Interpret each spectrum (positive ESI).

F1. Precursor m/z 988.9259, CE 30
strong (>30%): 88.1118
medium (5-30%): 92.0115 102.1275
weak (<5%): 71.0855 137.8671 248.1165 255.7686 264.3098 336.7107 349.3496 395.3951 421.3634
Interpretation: Tentative composition C63H122NO6+. A better scan would help confirm this. Confidence 0.78. RT 27.3 min.

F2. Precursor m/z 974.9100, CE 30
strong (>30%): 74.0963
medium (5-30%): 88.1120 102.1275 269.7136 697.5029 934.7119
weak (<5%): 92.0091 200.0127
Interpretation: Tentative composition C62H120NO6+. Confidence 0.72. RT 27.3 min.

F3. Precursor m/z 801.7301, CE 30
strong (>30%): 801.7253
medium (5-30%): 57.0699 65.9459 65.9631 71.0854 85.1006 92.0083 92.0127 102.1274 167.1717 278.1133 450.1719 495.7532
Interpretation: Ion formula C50H98NaO5+; adduct and structure open. Another ion of the same compound would help confirm this. RT 27.3 min.

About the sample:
Source: Mus musculus
MS platform: Thermo Q Exactive Orbitrap
Material: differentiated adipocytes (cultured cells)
Time: 96 h
Genotype: wild type
Strain: 3T3-L1
Treatment: odd-chain fatty acid mix (FA 15:0, FA 17:0)
Dose: 100 uM
Title: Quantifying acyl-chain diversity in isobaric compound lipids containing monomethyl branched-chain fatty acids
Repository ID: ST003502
